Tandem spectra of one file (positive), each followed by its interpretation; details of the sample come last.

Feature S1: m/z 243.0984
127.0494:100 = C5H7N2O2+ (C5H8O3 lost) / 117.0552:30 = C5H9O3+ (C5H6N2O2 lost) / 129.1026:18 = C6H13N2O+ (C4H2O4 lost) / 84.0464:15 = C4H6NO+ (C6H9NO4 lost) / 86.0947:15 / 84.0792:9 / 110.0678:9 / 116.0704:9 = C5H10NO2+ (C5H5NO3 lost) / 226.1229:8 / 196.7676:8 / 128.0520:8 / 175.1189:7 / 81.0328:6 = C5H5O+ (C5H10N2O4 lost) / 127.0950:6 / 195.1153:6 / 186.1242:6 / 166.0860:6 = C9H12NO2+ (CH3NO3 lost) / 83.0576:5 / 136.0550:5 / 215.1361:5 / 102.0548:5 = C4H8NO2+ (C6H7NO3 lost) / 111.0720:4 / 130.0871:4 = C6H12NO2+ (C4H3NO3 lost) / 157.1329:4 / 158.0964:4 / 232.7898:4 / 215.0975:4 / 187.1141:4
Result: Tentatively Thymidine, Cc1cn(C2CC(O)C(CO)O2)c(=O)[nH]c1=O or a related isomer (C10H14N2O5, [M+H]+). Class: Pyrimidine nucleosides. tR 1.6 min.
Structure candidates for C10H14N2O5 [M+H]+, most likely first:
- Thymidine, Cc1cn(C2CC(O)C(CO)O2)c(=O)[nH]c1=O, p=0.34
- Cc1cn(C2OCC(O)C2CO)c(=O)nc1O, p=0.04
- something else, p=0.62

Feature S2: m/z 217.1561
217.1572:100 = precursor / 200.1293:61 = C10H18NO3+ (NH3 lost) / 86.0956:27 = C5H12N+ (C5H9NO3 lost) / 154.1220:24 = C9H16NO+ (CH5NO2 lost) / 120.0824:17 = C8H10N+ (C2H11NO3 lost) / 175.0858:15 / 151.0989:13 / 84.0797:12 = C5H10N+ (C5H11NO3 lost) / 147.1148:12 = C6H15N2O2+ (C4H6O lost) / 100.0710:10 / 173.1323:10 / 116.0719:10 = C5H10NO2+ (C5H11NO lost) / 130.0896:9 / 136.0832:8 / 199.0599:8 / 200.0794:8 / 200.1048:8 / 129.1011:8 = C6H13N2O+ (C4H8O2 lost) / 159.1228:8 / 201.1329:8 / 155.1268:7 / 159.0959:7 / 118.0852:6 = C5H12NO2+ (C5H9NO lost) / 187.1319:6 / 88.9979:6 / 193.1397:6 / 120.0390:5 / 175.1218:5
Result: Best ion formula, uncertain: C10H21N2O3+. tR 1.6 min.

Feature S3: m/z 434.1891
434.1876:100 = precursor / 169.0988:9 = C8H13N2O2+ / 432.2101:7 / 201.0691:7 / 432.2659:4 / 127.0866:3 = C6H11N2O+ / 289.1732:3 = C12H25N4O2S+ (C5H7NO2S lost) / 417.1602:3 = C17H29N4O4S2+ (NH3 lost) / 392.1757:3 / 204.0799:3 / 272.1099:3 / 189.1266:3 / 199.1059:3 / 274.1438:2 / 394.1853:2 = C16H32N3O4S2+ (CN2 lost) / 170.0682:2 = C5H8N5O2+ / 175.1214:2 / 416.1839:2 = C17H30N5O3S2+ (H2O lost) / 262.1190:2 = C9H20N5S2+ (C8H12O4 lost) / 143.1176:2 = C7H15N2O+ / 374.1766:2 / 229.1171:2 / 202.0800:2 / 156.0829:2 = C11H10N+ / 131.0577:2 / 323.1599:2 = C12H27N4O2S2+ (C5H5NO2 lost) / 96.0433:2 / 126.0556:2 = C6H8NO2+
Result: Ion C17H32N5O4S2+, likely [M+H]+ of C17H31N5O4S2; structure open. A better scan would help confirm this. tR 1.6 min.

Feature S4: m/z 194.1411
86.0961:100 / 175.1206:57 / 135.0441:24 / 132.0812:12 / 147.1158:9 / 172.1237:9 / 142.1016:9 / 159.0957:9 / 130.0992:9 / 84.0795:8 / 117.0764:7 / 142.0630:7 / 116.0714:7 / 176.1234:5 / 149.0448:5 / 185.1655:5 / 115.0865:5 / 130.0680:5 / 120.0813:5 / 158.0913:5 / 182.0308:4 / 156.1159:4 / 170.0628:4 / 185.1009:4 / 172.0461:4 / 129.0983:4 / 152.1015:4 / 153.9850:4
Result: Fragments with one fitting formula: 115.0865 C5H11N2O+, 86.0961 C5H12N+. tR 1.6 min.

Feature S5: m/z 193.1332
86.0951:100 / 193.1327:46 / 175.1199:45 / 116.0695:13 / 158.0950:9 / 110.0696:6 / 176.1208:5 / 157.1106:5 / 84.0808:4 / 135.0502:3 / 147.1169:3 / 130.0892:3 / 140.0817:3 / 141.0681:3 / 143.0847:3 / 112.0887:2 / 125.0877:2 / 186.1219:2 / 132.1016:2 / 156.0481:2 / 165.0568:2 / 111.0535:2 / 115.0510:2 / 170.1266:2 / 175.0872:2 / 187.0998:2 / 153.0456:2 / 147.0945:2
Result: Best ion formula, uncertain: C11H17N2O+. A better scan would help confirm this. tR 1.7 min.

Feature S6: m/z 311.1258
311.1248:100 = precursor / 182.0830:79 = C9H12NO3+ from *NC(Cc1ccc(O)cc1)C(=O)O / 136.0770:78 = C8H10NO+ tyrosine immonium / 165.0563:55 = C9H9O3+ from *C(Cc1ccc(O)cc1)C(=O)O / 123.0457:30 = C7H7O2+ (C7H12N2O4 lost) / 86.0971:29 = C5H12N+ / 130.0499:26 = C5H8NO3+ from *C(=O)CCC(N)C(=O)O / 213.1283:26 / 110.0736:24 / 84.0434:23 = C4H6NO+ / 129.1006:23 / 84.0790:21 / 120.0804:18 = C8H10N+ phenylalanine immonium / 215.1412:17 / 248.0950:16 = C13H14NO4+ (CH5NO2 lost) / 205.0961:15 / 180.0867:15 = C6H14NO5+ (C8H5NO lost) / 187.1451:14 / 132.0835:14 / 202.0887:13 = C12H12NO2+ (C2H7NO4 lost) / 116.0698:13 = C5H10NO2+ (C9H9NO4 lost) / 309.1656:12 / 147.1148:12 = C6H15N2O2+ (C8H4O4 lost) / 102.0557:12 = C4H8NO2+ from *CCC(N)C(=O)O / 294.1000:11 = C14H16NO6+ (NH3 lost) / 244.1691:11 / 175.1184:11 / 189.0907:11 = C12H13O2+ (C2H6N2O4 lost)
Result: [M+H]+ of C14H18N2O6, probably Glutamyltyrosine, NC(CCC(=O)NC(Cc1ccc(O)cc1)C(=O)O)C(=O)O. Class: Carboxylic acids and derivatives. tR 1.7 min.
Structure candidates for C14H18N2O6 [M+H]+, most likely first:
- Glutamyltyrosine, NC(CCC(=O)NC(Cc1ccc(O)cc1)C(=O)O)C(=O)O, p=0.80
- something else, p=0.20

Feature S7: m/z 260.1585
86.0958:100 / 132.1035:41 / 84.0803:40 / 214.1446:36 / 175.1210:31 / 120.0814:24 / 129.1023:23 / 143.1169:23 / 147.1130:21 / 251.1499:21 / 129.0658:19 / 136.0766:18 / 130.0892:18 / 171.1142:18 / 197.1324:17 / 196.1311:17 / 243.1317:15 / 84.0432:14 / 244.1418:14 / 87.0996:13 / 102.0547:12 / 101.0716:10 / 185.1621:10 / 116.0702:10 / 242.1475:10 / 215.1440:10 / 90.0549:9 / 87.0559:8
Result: Formula candidates: C11H22N3O4+, score 0.79. The first would be C11H21N3O4 as [M+H]+. Assuming C11H22N3O4+: fragments: 196.1311 C6H18N3O4+, 171.1142 C8H15N2O2+, 147.1130 C6H15N2O2+, 143.1169 C7H15N2O+, 136.0766 C8H10NO+, 132.1035 C6H14NO2+, 129.1023 C6H13N2O+, 129.0658 C5H9N2O2+, 120.0814 C8H10N+, 116.0702 C5H10NO2+, 102.0547 C4H8NO2+, 101.0716 C4H9N2O+, 90.0549 C3H8NO2+, 87.0559 C3H7N2O+, 86.0958 C5H12N+, 84.0803 C5H10N+, 84.0432 C4H6NO+. Precursor loses NH3 to 243.1317. tR 1.8 min.

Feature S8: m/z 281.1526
136.0753:100 = C8H10NO+ (C6H11NO3 lost) / 86.0954:33 = C5H12N+ (C9H9NO4 lost) / 84.0799:26 = C5H10N+ (C9H11NO4 lost) / 281.1493:23 = precursor / 147.1136:18 = C6H15N2O2+ (C8H6O2 lost) / 120.0805:16 = C8H10N+ (C6H11NO4 lost) / 129.1035:14 = C6H13N2O+ (C8H8O3 lost) / 110.0727:13 / 175.1234:13 = C11H15N2+ (C3H6O4 lost) / 119.0497:12 = C8H7O+ (C6H14N2O3 lost) / 116.0694:10 / 187.1084:9 = C8H15N2O3+ (C6H6O lost) / 177.1046:9 = C10H13N2O+ (C4H8O3 lost) / 130.0886:8 / 244.1667:8 / 137.0792:6 / 127.0885:6 = C6H11N2O+ (C8H10O3 lost) / 141.1042:6 = C7H13N2O+ (C7H8O3 lost) / 263.1070:6 / 84.0450:6 = C4H6NO+ (C10H15NO3 lost) / 173.1288:6 = C8H17N2O2+ (C6H4O2 lost) / 121.0671:5 / 217.0886:5 = C13H13O3+ (CH8N2O lost) / 157.1339:5 = C8H17N2O+ (C6H4O3 lost) / 221.0920:5 = C11H13N2O3+ (C3H8O lost) / 272.1363:5 / 274.1490:5 / 228.1686:5
Result: Likely Tyrosyl-Valine, CC(C)C(NC(=O)C(N)Cc1ccc(O)cc1)C(=O)O or a close isomer (C14H20N2O4, [M+H]+). Class: Carboxylic acids and derivatives. tR 1.8 min.
Structure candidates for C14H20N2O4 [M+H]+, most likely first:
- Tyrosyl-Valine, CC(C)C(NC(=O)C(N)Cc1ccc(O)cc1)C(=O)O, p=0.81
- something else, p=0.19

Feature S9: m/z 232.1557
232.1553:100 = precursor / 86.0959:90 = C5H12N+ (C6H10O4 lost) / 85.0277:29 = C4H5O2+ (C7H17NO2 lost) / 173.0815:17 = C8H13O4+ (C3H9N lost) / 147.1138:16 / 159.0938:14 / 84.0819:14 = C5H10N+ (C6H12O4 lost) / 188.0753:13 / 129.1038:12 / 130.0865:11 = C6H12NO2+ (C5H10O2 lost) / 170.0609:11 / 136.0797:7 / 175.1179:7 / 114.0921:6 = C6H12NO+ (C5H10O3 lost) / 218.1484:6 / 201.1279:6 / 204.1345:6 / 84.0438:6 = C4H6NO+ (C7H16O3 lost) / 185.1631:6 / 173.1273:5 / 194.1083:5 / 187.1410:5 / 87.0986:5 / 132.1014:4 = C6H14NO2+ (C5H8O2 lost) / 110.0681:4 / 116.0708:4 = C5H10NO2+ (C6H12O2 lost) / 169.8815:4 / 133.0872:4 = C6H13O3+ (C5H9NO lost)
Result: Composition C11H22NO4+; not identified further. A better scan would help confirm this. tR 1.8 min.

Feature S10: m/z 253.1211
253.1214:100 = precursor / 166.0884:99 = C9H12NO2+ (C3H5NO2 lost) / 120.0805:82 = C8H10N+ (C4H7NO4 lost) / 86.0959:65 = C5H12N+ (C7H5NO4 lost) / 129.1035:46 = C6H13N2O+ (C6H4O3 lost) / 84.0800:42 = C5H10N+ (C7H7NO4 lost) / 147.1135:40 / 207.1130:24 = C11H15N2O2+ (CH2O2 lost) / 226.1525:20 / 110.0737:14 / 175.1201:13 / 243.1440:12 / 235.1517:12 / 116.0703:11 = C5H10NO2+ (C7H7NO2 lost) / 244.1326:11 / 136.0774:9 = C8H10NO+ (C4H7NO3 lost) / 121.0824:9 / 131.0497:9 = C9H7O+ (C3H10N2O3 lost) / 127.0843:9 / 244.1668:9 / 130.0903:8 / 215.1455:8 / 235.1140:8 / 208.1173:7 / 236.1207:7 / 245.1192:7 / 87.0995:7 / 195.1154:7 = C10H15N2O2+ (C2H2O2 lost)
Result: Likely Ser-phe, NC(CO)C(=O)NC(Cc1ccccc1)C(=O)O or a close isomer (C12H16N2O4, [M+H]+). Class: Carboxylic acids and derivatives. tR 1.8 min.
Structure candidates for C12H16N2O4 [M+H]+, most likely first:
- Ser-phe, NC(CO)C(=O)NC(Cc1ccccc1)C(=O)O, p=0.71
- something else, p=0.29

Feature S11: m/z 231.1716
231.1709:100 = precursor / 86.0958:81 = C5H12N+ (C6H11NO3 lost) / 85.0274:16 = C4H5O2+ (C7H18N2O lost) / 147.1125:13 = C6H15N2O2+ (C5H8O lost) / 129.1027:10 = C6H13N2O+ (C5H10O2 lost) / 130.0867:10 = C6H12NO2+ (C5H11NO lost) / 132.1028:9 = C6H14NO2+ (C5H9NO lost) / 185.1696:8 / 159.0941:7 / 130.0677:5 / 173.1305:5 = C8H17N2O2+ (C3H6O lost) / 84.0804:5 = C5H10N+ (C6H13NO3 lost) / 212.0938:5 / 184.1007:5 / 87.1006:5 / 185.0968:5 / 173.0812:4 / 132.0832:4 / 157.1365:4 / 110.0696:4 / 170.0580:4 / 116.0714:3 = C5H10NO2+ (C6H13NO lost) / 118.0873:3 / 175.1177:3 / 187.1465:3 / 102.0536:3 / 199.0866:3 / 117.0731:3
Result: Ion C11H23N2O3+, likely [M+H]+ of C11H22N2O3; structure open. tR 1.8 min.
Structure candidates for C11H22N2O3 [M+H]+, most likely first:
- CCCCNCC(=O)NC(C(=O)O)C(C)C, p=0.06
- Leucylvaline, CC(C)CC(N)C(=O)NC(C(=O)O)C(C)C, p=0.04
- something else, p=0.90

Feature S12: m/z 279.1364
136.0774:100 = C8H10NO+ (C6H9NO3 lost) / 279.1359:94 = precursor / 86.0952:61 = C5H12N+ (C9H7NO4 lost) / 116.0716:55 = C5H10NO2+ (C9H9NO2 lost) / 129.1026:39 = C6H13N2O+ (C8H6O3 lost) / 244.1695:28 / 147.1143:26 = C6H15N2O2+ (C8H4O2 lost) / 120.0799:25 = C8H10N+ (C6H9NO4 lost) / 84.0786:16 / 187.1079:14 = C8H15N2O3+ (C6H4O lost) / 166.0885:13 = C9H12NO2+ (C5H7NO2 lost) / 84.0440:13 = C4H6NO+ (C10H13NO3 lost) / 137.0816:12 / 175.1231:12 = C11H15N2+ (C3H4O4 lost) / 110.0688:12 / 203.0672:11 / 175.0909:11 / 157.0607:10 = C6H9N2O3+ (C8H10O lost) / 87.0993:10 / 221.0969:10 / 143.1188:9 = C7H15N2O+ (C7H4O3 lost) / 87.0536:8 / 175.0678:8 / 271.1570:8 / 177.1046:7 = C10H13N2O+ (C4H6O3 lost) / 200.0714:7 = C12H10NO2+ (C2H9NO2 lost) / 119.0502:7 = C8H7O+ (C6H12N2O3 lost) / 104.0520:7
Result: Tentatively tyrosyl-proline, NC(Cc1ccc(O)cc1)C(=O)N1CCCC1C(=O)O or a related isomer (C14H18N2O4, [M+H]+). tR 1.9 min.
Structure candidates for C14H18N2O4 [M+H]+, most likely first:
- tyrosyl-proline, NC(Cc1ccc(O)cc1)C(=O)N1CCCC1C(=O)O, p=0.65
- something else, p=0.35

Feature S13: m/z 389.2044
387.2968:100 / 389.2055:85 = precursor / 86.0961:68 = C5H12N+ / 371.1935:51 = C16H27N4O6+ (H2O lost) / 354.1711:44 / 387.2233:40 / 300.1558:39 = C13H22N3O5+ (C3H7NO2 lost) / 215.1426:34 / 203.1416:30 = C9H19N2O3+ (C7H10N2O4 lost) / 132.1027:29 = C6H14NO2+ / 110.0707:28 = C5H8N3+ / 384.2029:27 / 129.1024:21 = C6H13N2O+ / 187.0743:21 / 354.6732:21 / 258.1096:20 = C10H16N3O5+ (C6H13NO2 lost) / 84.0794:18 / 372.1802:17 = C16H26N3O7+ (NH3 lost) / 243.1375:16 / 212.1040:15 = C9H14N3O3+ (C7H15NO4 lost) / 159.0786:13 = C6H11N2O3+ / 147.1125:13 = C6H15N2O2+ / 167.0810:13 = C8H11N2O2+ / 321.1713:12 / 84.0425:11 / 199.1098:11 = C9H15N2O3+ (C7H14N2O4 lost) / 240.0976:11 = C10H14N3O4+ (C6H15NO3 lost) / 175.1195:11 = C6H15N4O2+
Result: Ion C16H29N4O7+, likely [M+H]+ of C16H28N4O7; structure open. tR 1.9 min.

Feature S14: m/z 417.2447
417.2450:100 = precursor / 86.0954:16 = C5H12N+ / 415.2230:11 / 175.1201:10 = C6H15N4O2+ / 271.1812:8 / 129.1032:7 = C6H13N2O+ / 187.1083:6 = C8H15N2O3+ / 215.1396:6 = C10H19N2O3+ / 158.0940:4 = C6H12N3O2+ / 415.7318:4 / 201.1220:4 / 203.1044:4 / 147.1123:4 = C6H15N2O2+ / 155.0826:3 = C7H11N2O2+ / 406.2206:3 / 302.1332:3 = C12H20N3O6+ (C5H13N3 lost) / 227.1066:3 / 189.0884:3 / 173.1293:3 = C8H17N2O2+ / 116.0696:3 / 216.1439:2 / 156.0809:2 = C11H10N+ / 375.2310:2 / 217.1192:2 / 228.1358:2 = C10H18N3O3+ (C7H15N3O3 lost) / 173.0931:2 = C7H13N2O3+ / 225.1248:2 = C11H17N2O3+ (C6H16N4O3 lost) / 287.1354:2 = C11H19N4O5+ (C6H14N2O lost)
Result: Ion C17H33N6O6+, likely [M+H]+ of C17H32N6O6; structure open. Class: Polypeptides. tR 1.9 min.
Structure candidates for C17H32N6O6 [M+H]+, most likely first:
- glutamylleucylarginine, CC(C)CC(NC(=O)C(N)CCC(=O)O)C(=O)NC(CCCN=C(N)N)C(=O)O, p=0.08
- CC(C)CC(NC(=O)CCC(N)C(=O)O)C(=O)NC(CCCN=C(N)N)C(=O)O, p=0.04
- CC(=O)OCC(N)C(=O)NC(CC(C)C)C(=O)NC(CCCN=C(N)N)C(=O)O (in silico), p=0.03
- something else, p=0.85

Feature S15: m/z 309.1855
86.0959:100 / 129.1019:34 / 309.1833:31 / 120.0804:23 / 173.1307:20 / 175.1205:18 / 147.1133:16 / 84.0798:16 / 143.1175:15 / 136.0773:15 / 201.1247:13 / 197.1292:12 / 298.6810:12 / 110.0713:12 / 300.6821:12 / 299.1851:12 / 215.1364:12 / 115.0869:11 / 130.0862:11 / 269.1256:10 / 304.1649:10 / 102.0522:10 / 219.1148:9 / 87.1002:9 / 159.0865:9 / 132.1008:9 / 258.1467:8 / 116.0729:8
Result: Formula candidates: C13H29N2O4S+, score 0.18. Fragments with one fitting formula: 115.0869 C5H11N2O+, 86.0959 C5H12N+, 84.0798 C5H10N+. tR 2.0 min.

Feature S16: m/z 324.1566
166.0870:100 = C9H12NO2+ (C6H10N2O3 lost) / 159.0773:63 = C6H11N2O3+ (C9H11NO2 lost) / 120.0807:48 = C8H10N+ / 324.1570:39 = precursor / 253.1186:35 = C12H17N2O4+ (C3H5NO lost) / 86.0956:34 = C5H12N+ / 131.0822:19 = C5H11N2O2+ (C10H11NO3 lost) / 213.1248:15 = C10H17N2O3+ (C5H5NO2 lost) / 306.1473:10 = C15H20N3O4+ (H2O lost) / 175.1208:10 / 254.1234:9 / 167.0903:9 / 84.0437:8 = C4H6NO+ / 201.1230:7 = C9H17N2O3+ (C6H5NO2 lost) / 147.1129:7 = C6H15N2O2+ (C9H7NO3 lost) / 129.1011:7 = C6H13N2O+ (C9H9NO4 lost) / 235.1111:7 / 183.1176:7 = C14H15+ (CH7N3O5 lost) / 207.1137:7 = C11H15N2O2+ (C4H7NO3 lost) / 183.1504:6 = C10H19N2O+ (C5H3NO4 lost) / 143.1175:6 = C7H15N2O+ (C8H7NO4 lost) / 322.1830:6 / 84.0808:6 = C5H10N+ / 136.0760:6 = C8H10NO+ (C7H12N2O4 lost) / 211.1466:5 = C11H19N2O2+ (C4H3NO3 lost) / 116.0715:5 = C5H10NO2+ / 288.2030:5 / 288.1331:4 = C15H18N3O3+ (2 H2O lost)
Result: Likely Ala-Ser-Phe, CC(N)C(=O)NC(CO)C(=O)NC(Cc1ccccc1)C(=O)O or a close isomer (C15H21N3O5, [M+H]+). tR 2.0 min.
Structure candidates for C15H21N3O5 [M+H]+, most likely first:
- Ala-Ser-Phe, CC(N)C(=O)NC(CO)C(=O)NC(Cc1ccccc1)C(=O)O, p=0.73
- something else, p=0.27

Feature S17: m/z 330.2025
330.2044:100 = precursor / 86.0958:48 = C5H12N+ / 229.1556:47 = C11H21N2O3+ (C4H7NO2 lost) / 312.6917:30 / 175.1201:28 / 217.1210:28 / 321.6966:21 / 203.1043:21 = C8H15N2O4+ (C7H13NO lost) / 313.1913:18 / 231.0996:18 = C9H15N2O5+ (C6H13N lost) / 129.1026:16 = C6H13N2O+ / 272.1703:15 / 201.1249:15 = C9H17N2O3+ (C6H11NO2 lost) / 201.0894:14 = C8H13N2O4+ (C7H15NO lost) / 84.0439:13 = C4H6NO+ / 110.0702:12 = C5H8N3+ / 171.1118:11 = C8H15N2O2+ (C7H13NO3 lost) / 288.6807:11 / 199.1063:11 / 215.1032:10 = C9H15N2O4+ (C6H13NO lost) / 324.8489:9 / 173.0936:9 = C7H13N2O3+ (C8H15NO2 lost) / 84.0802:8 = C5H10N+ / 102.0555:8 = C4H8NO2+ / 158.0916:8 = C6H12N3O2+ (C9H16O3 lost) / 147.1121:8 = C6H15N2O2+ (C9H13NO3 lost) / 187.1082:8 = C8H15N2O3+ (C7H13NO2 lost) / 120.0823:8 = C8H10N+
Result: Best ion formula, uncertain: C15H28N3O5+. tR 2.0 min.

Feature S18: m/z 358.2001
86.0959:100 = C5H12N+ / 358.1986:57 = precursor / 187.1100:47 = C8H15N2O3+ (C8H13NO3 lost) / 129.1031:44 = C6H13N2O+ / 340.1891:40 = C16H26N3O5+ (H2O lost) / 132.1022:37 = C6H14NO2+ / 181.1006:30 = C14H13+ (C2H15N3O6 lost) / 209.0923:29 = C10H13N2O3+ (C6H15NO3 lost) / 155.0838:27 = C7H11N2O2+ / 229.1550:27 = C11H21N2O3+ (C5H7NO3 lost) / 175.1199:20 / 147.1127:18 = C6H15N2O2+ / 84.0802:18 = C5H10N+ / 127.0872:17 = C6H11N2O+ / 116.0721:17 = C5H10NO2+ / 339.2034:16 / 356.6979:16 / 244.1658:14 = C11H22N3O3+ (C5H6O3 lost) / 120.0817:14 = C8H10N+ / 215.1400:14 = C10H19N2O3+ (C6H9NO3 lost) / 158.0919:13 = C6H12N3O2+ / 201.1243:13 = C9H17N2O3+ (C7H11NO3 lost) / 136.0772:12 = C8H10NO+ / 324.6582:11 / 356.2237:11 / 110.0721:11 = C5H8N3+ / 173.1293:11 = C8H17N2O2+ (C8H11NO4 lost) / 130.0870:11 = C6H12NO2+
Result: Best ion formula, uncertain: C16H28N3O6+. A better scan would help confirm this. tR 2.1 min.

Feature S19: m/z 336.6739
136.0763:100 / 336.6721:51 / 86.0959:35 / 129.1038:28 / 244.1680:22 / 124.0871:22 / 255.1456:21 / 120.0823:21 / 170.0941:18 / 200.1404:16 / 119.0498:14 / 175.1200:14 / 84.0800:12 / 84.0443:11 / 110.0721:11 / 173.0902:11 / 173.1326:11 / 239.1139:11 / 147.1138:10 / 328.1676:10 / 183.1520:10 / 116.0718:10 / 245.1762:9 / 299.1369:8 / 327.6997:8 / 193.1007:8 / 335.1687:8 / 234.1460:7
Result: Fragments with one fitting formula: 116.0718 C5H10NO2+, 86.0959 C5H12N+, 84.0800 C5H10N+. tR 2.1 min.

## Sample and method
Source: Mus musculus
MS platform: maXis
Preparation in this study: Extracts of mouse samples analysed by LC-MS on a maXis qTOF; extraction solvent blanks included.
Model: MUP-uPA
Title: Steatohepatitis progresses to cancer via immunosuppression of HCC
Tags: HCC, NAFLD, NASH
Repository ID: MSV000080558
